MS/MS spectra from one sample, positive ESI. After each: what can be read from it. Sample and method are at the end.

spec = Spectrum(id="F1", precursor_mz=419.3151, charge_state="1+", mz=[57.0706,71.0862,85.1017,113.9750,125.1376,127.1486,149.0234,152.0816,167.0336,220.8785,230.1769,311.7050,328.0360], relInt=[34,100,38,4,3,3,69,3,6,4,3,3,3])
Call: Formula candidates: C26H43O4+ 0.88. The first would be C26H42O4 as [M+H]+. Assuming C26H43O4+: fragments: 167.0336 C8H7O4+, 149.0234 C8H5O3+, 85.1017 C6H13+, 71.0862 C5H11+, 57.0706 C4H9+. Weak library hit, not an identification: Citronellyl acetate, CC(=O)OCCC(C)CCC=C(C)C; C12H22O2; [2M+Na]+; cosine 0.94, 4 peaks. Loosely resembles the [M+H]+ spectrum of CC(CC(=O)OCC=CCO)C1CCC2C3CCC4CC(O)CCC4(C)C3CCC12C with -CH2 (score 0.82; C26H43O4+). RT = 18.7 min

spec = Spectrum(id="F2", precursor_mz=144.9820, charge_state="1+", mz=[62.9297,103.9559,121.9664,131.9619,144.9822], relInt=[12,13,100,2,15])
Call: Likely inorganic or metal-containing ion. RT = 18.8 min

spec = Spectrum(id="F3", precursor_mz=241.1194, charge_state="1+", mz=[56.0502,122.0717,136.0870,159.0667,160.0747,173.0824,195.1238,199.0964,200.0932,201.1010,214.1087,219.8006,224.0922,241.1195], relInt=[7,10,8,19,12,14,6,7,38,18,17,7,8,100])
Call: Tentative composition C12H13N6+. RT = 18.8 min.
Assigned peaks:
- 56.0502: C3H6N+
- 122.0717: C6H8N3+
- 136.0870: C7H10N3+
- 159.0667: C8H7N4+ (loss of C4H6N2)
- 160.0747: C8H8N4+•
- 173.0824: C9H9N4+ (loss of C3H4N2)
- 200.0932: C10H10N5+ (loss of C2H3N)
- 201.1010: C10H11N5+•
- 214.1087: C11H12N5+ (loss of HCN)
- 241.1195: precursor

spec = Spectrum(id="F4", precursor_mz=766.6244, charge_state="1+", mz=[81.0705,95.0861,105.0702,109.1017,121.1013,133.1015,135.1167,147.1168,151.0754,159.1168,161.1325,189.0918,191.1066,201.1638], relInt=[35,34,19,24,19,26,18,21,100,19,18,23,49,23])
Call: Small ions: 161.1325 C12H17+, 159.1168 C12H15+, 147.1168 C11H15+, 135.1167 C10H15+, 133.1015 C10H13+, 121.1013 C9H13+, 109.1017 C8H13+, 105.0702 C8H9+, 95.0861 C7H11+, 81.0705 C6H9+. RT = 18.8 min

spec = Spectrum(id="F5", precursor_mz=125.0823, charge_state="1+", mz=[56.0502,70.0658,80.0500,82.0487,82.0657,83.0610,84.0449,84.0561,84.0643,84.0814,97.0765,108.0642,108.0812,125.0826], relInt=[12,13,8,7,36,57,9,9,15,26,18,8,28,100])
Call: Small ions: 108.0812 C7H10N+, 97.0765 C5H9N2+, 84.0814 C5H10N+, 84.0561 C3H6N3+, 84.0449 C4H6NO+, 83.0610 C4H7N2+, 82.0657 C5H8N+, 80.0500 C5H6N+, 70.0658 C4H8N+, 56.0502 C3H6N+. RT = 18.9 min

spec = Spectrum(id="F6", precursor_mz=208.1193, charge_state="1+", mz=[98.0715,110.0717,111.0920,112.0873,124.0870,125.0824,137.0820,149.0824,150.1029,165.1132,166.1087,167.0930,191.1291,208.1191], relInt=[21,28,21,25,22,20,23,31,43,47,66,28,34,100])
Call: Tentative composition C9H14N5O+. RT = 18.9 min.
Assigned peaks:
- 98.0715: C4H8N3+
- 110.0717: C5H8N3+ (loss of C4H6N2O)
- 111.0920: C6H11N2+ (loss of C3H3N3O)
- 112.0873: C5H10N3+ (loss of C4H4N2O)
- 124.0870: C6H10N3+ (loss of C3H4N2O)
- 125.0824: C5H9N4+ (loss of C4H5NO)
- 137.0820: C6H9N4+ (loss of C3H5NO)
- 149.0824: C7H9N4+ (loss of C2H5NO)
- 150.1029: C8H12N3+ (loss of CH2N2O)
- 165.1132: C8H13N4+ (loss of HNCO)
- 166.1087: C7H12N5+ (loss of C2H2O)
- 167.0930: C7H11N4O+ (loss of C2H3N)
- 208.1191: precursor

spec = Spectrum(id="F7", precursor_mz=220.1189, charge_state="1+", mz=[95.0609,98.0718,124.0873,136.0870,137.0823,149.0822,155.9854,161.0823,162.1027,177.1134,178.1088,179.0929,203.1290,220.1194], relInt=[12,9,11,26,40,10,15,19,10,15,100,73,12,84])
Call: Tentative composition C10H14N5O+. RT = 18.9 min.
Assigned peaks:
- 95.0609: C5H7N2+
- 98.0718: C4H8N3+
- 124.0873: C6H10N3+ (loss of C4H4N2O)
- 136.0870: C7H10N3+ (loss of C3H4N2O)
- 137.0823: C6H9N4+ (loss of C4H5NO)
- 149.0822: C7H9N4+ (loss of C3H5NO)
- 161.0823: C8H9N4+ (loss of C2H5NO)
- 162.1027: C9H12N3+ (loss of CH2N2O)
- 178.1088: C8H12N5+ (loss of C2H2O)
- 179.0929: C8H11N4O+ (loss of C2H3N)
- 220.1194: precursor

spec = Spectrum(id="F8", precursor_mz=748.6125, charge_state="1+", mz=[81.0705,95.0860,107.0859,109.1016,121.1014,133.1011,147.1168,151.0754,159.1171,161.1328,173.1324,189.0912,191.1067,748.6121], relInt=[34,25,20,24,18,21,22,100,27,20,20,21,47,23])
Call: Small ions: 173.1324 C13H17+, 161.1328 C12H17+, 159.1171 C12H15+, 147.1168 C11H15+, 133.1011 C10H13+, 121.1014 C9H13+, 109.1016 C8H13+, 107.0859 C8H11+, 95.0860 C7H11+, 81.0705 C6H9+. RT = 19.0 min

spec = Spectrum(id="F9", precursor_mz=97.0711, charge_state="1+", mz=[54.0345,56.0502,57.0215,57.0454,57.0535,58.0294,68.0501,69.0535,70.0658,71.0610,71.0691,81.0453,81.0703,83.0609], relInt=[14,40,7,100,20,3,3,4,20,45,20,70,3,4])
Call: No confident match or formula. RT = 19.0 min

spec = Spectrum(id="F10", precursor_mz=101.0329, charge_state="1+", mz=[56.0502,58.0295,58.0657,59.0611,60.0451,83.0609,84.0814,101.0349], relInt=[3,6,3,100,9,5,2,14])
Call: No confident match or formula. RT = 19.1 min

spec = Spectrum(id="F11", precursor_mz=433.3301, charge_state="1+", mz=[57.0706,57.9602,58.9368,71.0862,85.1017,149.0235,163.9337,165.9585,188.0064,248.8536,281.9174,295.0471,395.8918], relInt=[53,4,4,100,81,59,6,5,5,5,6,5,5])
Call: Likely formula C27H44O4 ([M+H]+, ion C27H45O4+). Class: Benzene and substituted derivatives. RT = 19.2 min.
Assigned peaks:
- 57.0706: C4H9+
- 71.0862: C5H11+
- 85.1017: C6H13+
- 149.0235: C8H5O3+
Possible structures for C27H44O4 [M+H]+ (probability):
- CC(C)CCCCCCCOC(=O)c1ccccc1C(=O)OCCCCCCC(C)C: 0.14
- 2-O-decyl 1-O-nonyl benzene-1,2-dicarboxylate, CCCCCCCCCCOC(=O)c1ccccc1C(=O)OCCCCCCCCC: 0.09
- other: 0.77

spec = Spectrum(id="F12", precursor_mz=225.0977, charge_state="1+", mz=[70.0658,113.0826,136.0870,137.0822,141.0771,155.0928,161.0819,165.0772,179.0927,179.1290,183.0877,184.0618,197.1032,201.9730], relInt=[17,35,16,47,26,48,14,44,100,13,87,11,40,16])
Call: Likely formula C9H12N4O3 ([M+H]+, ion C9H13N4O3+). RT = 19.3 min.
Assigned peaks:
- 70.0658: C4H8N+
- 113.0826: C4H9N4+
- 136.0870: C7H10N3+ (loss of C2H3NO3)
- 137.0822: C6H9N4+ (loss of C3H4O3)
- 141.0771: C5H9N4O+ (loss of C4H4O2)
- 155.0928: C6H11N4O+ (loss of C3H2O2)
- 161.0819: C8H9N4+ (loss of CH2O2 + H2O)
- 165.0772: C7H9N4O+ (loss of C2H4O2)
- 179.0927: C8H11N4O+ (loss of CH2O2)
- 183.0877: C7H11N4O2+ (loss of C2H2O)
- 197.1032: C8H13N4O2+ (loss of CO)

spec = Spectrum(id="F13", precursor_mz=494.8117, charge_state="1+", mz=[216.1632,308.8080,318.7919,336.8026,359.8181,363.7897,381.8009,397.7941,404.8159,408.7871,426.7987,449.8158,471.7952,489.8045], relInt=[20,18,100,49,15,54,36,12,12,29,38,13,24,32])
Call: Likely inorganic or metal-containing ion. RT = 19.3 min

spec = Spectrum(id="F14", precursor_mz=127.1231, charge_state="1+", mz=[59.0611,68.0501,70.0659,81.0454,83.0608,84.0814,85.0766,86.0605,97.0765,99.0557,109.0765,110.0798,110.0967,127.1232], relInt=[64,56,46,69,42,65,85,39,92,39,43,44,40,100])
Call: Likely formula C7H14N2 ([M+H]+, ion C7H15N2+). RT = 19.4 min.
Assigned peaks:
- 59.0611: C2H7N2+ (loss of C5H8)
- 68.0501: C4H6N+ (loss of C3H9N)
- 70.0659: C4H8N+ (loss of C3H7N)
- 83.0608: C4H7N2+ (loss of C3H8)
- 84.0814: C5H10N+ (loss of C2H5N)
- 85.0766: C4H9N2+ (loss of C3H6)
- 97.0765: C5H9N2+ (loss of C2H6)
- 110.0967: C7H12N+ (loss of NH3)
- 127.1232: precursor
Possible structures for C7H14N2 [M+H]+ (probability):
- N,N'-Diisopropylcarbodiimide, CC(C)N=C=NC(C)C: 0.09
- N'-but-3-ynylpropane-1,3-diamine, C#CCCNCCCN: 0.04
- other: 0.87

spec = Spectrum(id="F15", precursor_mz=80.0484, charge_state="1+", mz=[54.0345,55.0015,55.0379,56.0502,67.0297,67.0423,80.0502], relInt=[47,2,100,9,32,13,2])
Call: Small ions: 56.0502 C3H6N+, 54.0345 C3H4N+. RT = 19.4 min

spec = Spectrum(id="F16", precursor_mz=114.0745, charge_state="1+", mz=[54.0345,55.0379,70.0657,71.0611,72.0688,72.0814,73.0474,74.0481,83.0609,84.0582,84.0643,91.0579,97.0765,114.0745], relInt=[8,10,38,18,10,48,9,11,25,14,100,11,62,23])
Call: Tentative composition C5H9N2O+. What was isolated is the M+1 isotope of that ion. RT = 19.5 min

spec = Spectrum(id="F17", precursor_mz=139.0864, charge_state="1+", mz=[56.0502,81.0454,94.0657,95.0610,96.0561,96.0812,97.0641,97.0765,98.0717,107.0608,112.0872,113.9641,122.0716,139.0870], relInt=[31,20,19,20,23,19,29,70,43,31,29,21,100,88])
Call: Likely formula C7H10N2O ([M+H]+, ion C7H11N2O+). RT = 19.6 min.
Assigned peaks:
- 56.0502: C3H6N+ (loss of C4H5NO)
- 81.0454: C4H5N2+ (loss of C3H6O)
- 94.0657: C6H8N+ (loss of CH3NO)
- 95.0610: C5H7N2+ (loss of C2H4O)
- 96.0812: C6H10N+ (loss of HNCO)
- 97.0641: C6H9O+ (loss of CH2N2)
- 97.0765: C5H9N2+ (loss of C2H2O)
- 107.0608: C6H7N2+ (loss of CH4O)
- 139.0870: precursor

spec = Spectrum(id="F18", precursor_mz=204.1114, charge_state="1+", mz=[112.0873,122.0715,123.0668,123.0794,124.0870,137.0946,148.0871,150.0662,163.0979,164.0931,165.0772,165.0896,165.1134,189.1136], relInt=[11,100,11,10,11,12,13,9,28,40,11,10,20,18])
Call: Small ions: 148.0871 C8H10N3+, 124.0870 C6H10N3+, 122.0715 C6H8N3+, 112.0873 C5H10N3+. RT = 19.6 min

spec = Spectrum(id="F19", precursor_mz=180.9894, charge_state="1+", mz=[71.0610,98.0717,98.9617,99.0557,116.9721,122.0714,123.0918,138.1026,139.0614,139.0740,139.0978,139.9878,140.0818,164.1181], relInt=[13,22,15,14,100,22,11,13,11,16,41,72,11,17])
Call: Likely inorganic or metal-containing ion. A better scan would help confirm this. RT = 19.6 min

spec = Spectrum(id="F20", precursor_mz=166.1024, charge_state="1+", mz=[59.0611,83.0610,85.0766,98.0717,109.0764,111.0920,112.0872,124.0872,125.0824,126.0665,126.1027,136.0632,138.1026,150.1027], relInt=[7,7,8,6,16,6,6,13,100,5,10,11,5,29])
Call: Small ions: 59.0611 C2H7N2+. RT = 19.6 min

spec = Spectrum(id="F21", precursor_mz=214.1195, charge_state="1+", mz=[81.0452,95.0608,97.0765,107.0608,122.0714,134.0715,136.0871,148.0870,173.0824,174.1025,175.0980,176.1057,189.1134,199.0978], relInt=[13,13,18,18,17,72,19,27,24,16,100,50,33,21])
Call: Small ions: 174.1025 C10H12N3+, 148.0870 C8H10N3+, 136.0871 C7H10N3+, 122.0714 C6H8N3+, 107.0608 C6H7N2+, 97.0765 C5H9N2+, 95.0608 C5H7N2+, 81.0452 C4H5N2+. RT = 19.8 min

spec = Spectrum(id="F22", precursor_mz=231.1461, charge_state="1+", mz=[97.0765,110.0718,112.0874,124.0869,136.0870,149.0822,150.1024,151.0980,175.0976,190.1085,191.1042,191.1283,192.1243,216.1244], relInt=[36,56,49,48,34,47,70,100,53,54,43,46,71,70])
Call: Small ions: 124.0869 C6H10N3+, 112.0874 C5H10N3+, 110.0718 C5H8N3+, 97.0765 C5H9N2+. RT = 19.8 min

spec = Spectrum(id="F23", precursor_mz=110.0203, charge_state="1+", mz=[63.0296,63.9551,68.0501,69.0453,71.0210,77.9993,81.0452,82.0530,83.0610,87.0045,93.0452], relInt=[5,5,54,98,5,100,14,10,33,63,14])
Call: Not annotated. RT = 19.9 min

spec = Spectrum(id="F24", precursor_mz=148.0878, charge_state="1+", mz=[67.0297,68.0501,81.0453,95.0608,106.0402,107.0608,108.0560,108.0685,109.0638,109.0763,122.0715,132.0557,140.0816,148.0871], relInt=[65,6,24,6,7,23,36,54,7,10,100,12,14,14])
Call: Tentative composition C8H10N3+. RT = 20.0 min.
Assigned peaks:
- 67.0297: C3H3N2+ (loss of C5H7N)
- 68.0501: C4H6N+ (loss of C4H4N2)
- 81.0453: C4H5N2+ (loss of C4H5N)
- 95.0608: C5H7N2+ (loss of C3H3N)
- 106.0402: C5H4N3+ (loss of C3H6)
- 107.0608: C6H7N2+ (loss of C2H3N)
- 108.0560: C5H6N3+ (loss of C3H4)
- 108.0685: C6H8N2+•
- 109.0763: C6H9N2+ (loss of C2HN)
- 122.0715: C6H8N3+ (loss of C2H2)
- 132.0557: C7H6N3+ (loss of CH4)
- 148.0871: precursor

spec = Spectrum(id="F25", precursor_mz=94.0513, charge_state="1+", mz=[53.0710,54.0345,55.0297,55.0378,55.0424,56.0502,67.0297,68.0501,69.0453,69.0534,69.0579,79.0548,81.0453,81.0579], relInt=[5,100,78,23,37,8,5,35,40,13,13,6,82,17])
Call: Small ions: 81.0453 C4H5N2+, 56.0502 C3H6N+, 55.0297 C2H3N2+, 54.0345 C3H4N+. RT = 20.0 min

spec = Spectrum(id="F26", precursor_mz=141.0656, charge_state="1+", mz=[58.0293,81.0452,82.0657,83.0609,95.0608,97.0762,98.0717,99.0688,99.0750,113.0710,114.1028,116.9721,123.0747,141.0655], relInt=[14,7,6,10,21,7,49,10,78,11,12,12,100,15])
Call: Likely formula C6H8N2O2 ([M+H]+, ion C6H9N2O2+). RT = 20.0 min

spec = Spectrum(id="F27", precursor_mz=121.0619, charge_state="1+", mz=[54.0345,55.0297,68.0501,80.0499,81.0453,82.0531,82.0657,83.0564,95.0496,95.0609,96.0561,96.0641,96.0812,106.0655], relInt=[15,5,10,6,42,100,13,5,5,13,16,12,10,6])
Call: Small ions: 68.0501 C4H6N+, 54.0345 C3H4N+. RT = 20.1 min

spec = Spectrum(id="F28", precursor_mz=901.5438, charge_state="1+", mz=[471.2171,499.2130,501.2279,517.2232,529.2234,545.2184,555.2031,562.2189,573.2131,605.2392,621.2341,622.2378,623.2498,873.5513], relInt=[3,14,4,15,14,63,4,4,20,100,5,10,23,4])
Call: Likely formula C55H72N4O7 ([M+H]+, ion C55H73N4O7+). RT = 20.1 min.
Assigned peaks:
- 545.2184: C33H29N4O4+
- 573.2131: C34H29N4O5+
- 605.2392: C35H33N4O6+
- 621.2341: C35H33N4O7+
- 623.2498: C35H35N4O7+
Possible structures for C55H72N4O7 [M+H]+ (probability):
- C=Cc1c(C)c2cc3nc(c4c5[nH]c(cc6nc(cc1[nH]2)C(C=O)=C6CC)c(C)c5C(=O)C4(O)C(=O)OC)C(CCC(=O)OCC=C(C)CCCC(C)CCCC(C)CCCC(C)C)C3C: 0.30
- C=Cc1c(C)c2cc3nc(c4c5[nH]c(cc6nc(cc1[nH]2)C(C=O)=C6CC)c(C)c5C(=O)C4C(=O)OC)C(CCC(=O)OCC=C(C)CCCC(C)CCCC(C)CCCC(C)C)C3(C)O (in silico): 0.03
- other: 0.67

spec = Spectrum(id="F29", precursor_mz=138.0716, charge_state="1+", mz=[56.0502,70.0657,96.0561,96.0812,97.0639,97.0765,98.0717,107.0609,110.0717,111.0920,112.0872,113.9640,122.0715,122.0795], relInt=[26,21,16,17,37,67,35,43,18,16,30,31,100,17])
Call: No confident match or formula. RT = 20.2 min

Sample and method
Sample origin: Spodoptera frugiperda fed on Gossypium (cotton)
Mass spectrometer: Q Exactive
Preparation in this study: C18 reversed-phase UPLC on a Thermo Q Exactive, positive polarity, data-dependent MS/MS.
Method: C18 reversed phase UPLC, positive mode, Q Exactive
Material: larval midgut content
Data set: Massive Cotton pos gutcontent faeces
Accession: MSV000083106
